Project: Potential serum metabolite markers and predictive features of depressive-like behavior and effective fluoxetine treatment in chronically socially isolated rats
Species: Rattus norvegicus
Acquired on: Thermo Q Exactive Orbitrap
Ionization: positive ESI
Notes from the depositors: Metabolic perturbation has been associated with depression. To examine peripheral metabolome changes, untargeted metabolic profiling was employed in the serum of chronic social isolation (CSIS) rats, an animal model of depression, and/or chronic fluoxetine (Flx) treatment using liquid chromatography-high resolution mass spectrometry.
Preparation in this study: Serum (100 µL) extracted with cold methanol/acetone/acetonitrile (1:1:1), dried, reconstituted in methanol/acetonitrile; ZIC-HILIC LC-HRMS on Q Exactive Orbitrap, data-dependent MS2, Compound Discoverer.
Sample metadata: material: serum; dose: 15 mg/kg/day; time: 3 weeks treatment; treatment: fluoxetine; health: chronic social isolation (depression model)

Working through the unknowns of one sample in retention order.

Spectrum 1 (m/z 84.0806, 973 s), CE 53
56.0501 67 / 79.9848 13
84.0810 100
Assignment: Ion formula C5H10N+; adduct and structure open. This scan alone may not settle the call. (p = 0.98) The spectrum may be mixed.
Peak formulas, by exact mass: m/z 56.0501 C3H6N+ (loss of C2H4); m/z 84.0810 C5H10N+ precursor
Candidates for C5H11NO [M+H-H2O]+, with the chance of each: 0.16 N-Butylformamide, CCCCNC=O; 0.03 Diethylformamide, CCN(C=O)CC; 0.81 not listed

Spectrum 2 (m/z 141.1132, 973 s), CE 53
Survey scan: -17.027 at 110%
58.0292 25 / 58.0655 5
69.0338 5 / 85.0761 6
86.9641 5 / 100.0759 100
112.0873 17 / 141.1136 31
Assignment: Ion formula C6H13N4+; adduct and structure open. Much of the strong signal is not assigned to this ion.

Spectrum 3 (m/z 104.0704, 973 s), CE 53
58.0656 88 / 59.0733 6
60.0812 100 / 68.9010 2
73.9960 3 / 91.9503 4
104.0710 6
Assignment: Likely formula C4H9NO2 ([M+H]+, ion C4H10NO2+). (p = 0.74) The spectrum may be mixed.
Peak formulas, by exact mass: m/z 58.0656 C3H8N+ (loss of CH2O2); m/z 60.0812 C3H10N+ (loss of CO2); m/z 104.0710 C4H10NO2+ precursor

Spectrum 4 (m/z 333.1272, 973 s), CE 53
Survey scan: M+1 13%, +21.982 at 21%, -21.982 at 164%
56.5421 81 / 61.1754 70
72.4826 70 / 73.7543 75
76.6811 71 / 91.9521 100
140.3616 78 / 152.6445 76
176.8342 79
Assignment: Best ion formula, uncertain: C12H18N6NaO4+. Another ion of the same compound would help confirm this. Much of the strong signal is not assigned to this ion.

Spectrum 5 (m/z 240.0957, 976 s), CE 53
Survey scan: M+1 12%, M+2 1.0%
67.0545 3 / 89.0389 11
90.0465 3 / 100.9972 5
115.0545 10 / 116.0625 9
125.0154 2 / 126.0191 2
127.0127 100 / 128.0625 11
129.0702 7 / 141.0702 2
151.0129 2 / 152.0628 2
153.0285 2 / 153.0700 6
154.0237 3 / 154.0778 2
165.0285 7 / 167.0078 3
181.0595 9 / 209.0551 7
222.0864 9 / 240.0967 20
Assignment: Ion formula C13H17ClNO+; adduct and structure open. What was isolated is the M+2 isotope of that ion.

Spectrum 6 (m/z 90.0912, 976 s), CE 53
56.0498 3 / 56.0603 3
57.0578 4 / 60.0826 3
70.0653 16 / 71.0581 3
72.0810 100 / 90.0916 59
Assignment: Tentatively Dimethylethanolamine, CN(C)CCO (C4H11NO, [M+H]+). Likely class: Organonitrogen compounds. (p = 0.58) The spectrum may be mixed.
Peak formulas, by exact mass: m/z 72.0810 C4H10N+ (loss of H2O); m/z 90.0916 C4H12NO+ precursor
Candidates for C4H11NO [M+H]+, with the chance of each: 0.58 Dimethylethanolamine, CN(C)CCO; 0.42 not listed

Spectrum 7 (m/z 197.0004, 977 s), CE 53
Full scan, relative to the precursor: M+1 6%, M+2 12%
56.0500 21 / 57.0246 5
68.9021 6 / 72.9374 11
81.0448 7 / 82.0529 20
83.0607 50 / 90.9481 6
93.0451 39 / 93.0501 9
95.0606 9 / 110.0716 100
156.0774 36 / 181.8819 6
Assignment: Formula: undetermined. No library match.

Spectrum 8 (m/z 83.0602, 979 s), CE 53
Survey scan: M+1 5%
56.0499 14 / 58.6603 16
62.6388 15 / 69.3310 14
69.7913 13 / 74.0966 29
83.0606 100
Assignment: Ion formula C4H7N2+; adduct and structure open. Possibly formed in the source.

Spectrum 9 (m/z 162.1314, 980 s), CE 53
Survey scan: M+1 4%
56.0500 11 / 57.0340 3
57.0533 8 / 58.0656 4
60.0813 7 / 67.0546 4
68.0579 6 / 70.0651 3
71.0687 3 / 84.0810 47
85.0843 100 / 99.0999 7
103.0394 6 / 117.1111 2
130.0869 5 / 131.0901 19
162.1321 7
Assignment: Ion formula C7H17N2O2+; adduct and structure open. What was isolated is the M+1 isotope of that ion.

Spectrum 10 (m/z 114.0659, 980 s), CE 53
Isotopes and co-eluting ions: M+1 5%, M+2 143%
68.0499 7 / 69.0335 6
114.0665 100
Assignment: Ion formula C4H8N3O+; adduct and structure open. This scan alone may not settle the call.

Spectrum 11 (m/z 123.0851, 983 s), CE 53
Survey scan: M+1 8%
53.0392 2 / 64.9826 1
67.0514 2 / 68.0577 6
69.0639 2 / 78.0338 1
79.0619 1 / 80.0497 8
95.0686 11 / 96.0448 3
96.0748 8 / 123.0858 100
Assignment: Precursor loses HCN to 96.0748. Formula: undetermined. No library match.

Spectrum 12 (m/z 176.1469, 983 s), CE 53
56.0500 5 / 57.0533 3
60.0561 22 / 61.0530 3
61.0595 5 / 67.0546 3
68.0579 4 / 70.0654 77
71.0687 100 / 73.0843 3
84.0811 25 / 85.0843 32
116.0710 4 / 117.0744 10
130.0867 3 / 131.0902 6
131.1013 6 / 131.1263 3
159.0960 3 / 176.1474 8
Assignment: Ion formula C8H19N2O2+; adduct and structure open. What was isolated is the M+1 isotope of that ion. The spectrum may be mixed.

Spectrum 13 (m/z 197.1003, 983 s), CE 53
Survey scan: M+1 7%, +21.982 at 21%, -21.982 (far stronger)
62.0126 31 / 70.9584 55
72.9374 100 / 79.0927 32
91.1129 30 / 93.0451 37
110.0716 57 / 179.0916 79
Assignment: Ion formula C6H14N4NaO2+; adduct and structure open. This scan alone may not settle the call. Much of the strong signal is not assigned to this ion.

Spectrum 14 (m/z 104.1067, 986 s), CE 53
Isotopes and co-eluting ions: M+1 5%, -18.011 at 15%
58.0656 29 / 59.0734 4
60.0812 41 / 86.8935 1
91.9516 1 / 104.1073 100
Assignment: Tentatively Choline, C[N+](C)(C)CCO (C5H14NO, [M]+). Likely class: Organonitrogen compounds. (p = 0.58).
Peak formulas, by exact mass: m/z 58.0656 C3H8N+ (loss of C2H6O); m/z 60.0812 C3H10N+ (loss of C2H4O); m/z 104.1073 C5H14NO+ precursor
Candidates for C5H14NO [M]+, with the chance of each: 0.58 Choline, C[N+](C)(C)CCO; 0.42 not listed

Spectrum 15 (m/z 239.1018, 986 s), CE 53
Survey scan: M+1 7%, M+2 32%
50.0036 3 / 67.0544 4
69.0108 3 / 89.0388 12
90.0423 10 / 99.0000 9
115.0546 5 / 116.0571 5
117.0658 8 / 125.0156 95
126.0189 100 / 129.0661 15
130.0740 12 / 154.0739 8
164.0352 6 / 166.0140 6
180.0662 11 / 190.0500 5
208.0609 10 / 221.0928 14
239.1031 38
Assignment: Ion formula C13H17ClNO+; adduct and structure open. What was isolated is the M+1 isotope of that ion.

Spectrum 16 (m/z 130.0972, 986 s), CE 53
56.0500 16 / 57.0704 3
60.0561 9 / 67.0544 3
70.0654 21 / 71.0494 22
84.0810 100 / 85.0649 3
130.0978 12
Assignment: Ion formula C5H12N3O+; adduct and structure open. The spectrum may be mixed.
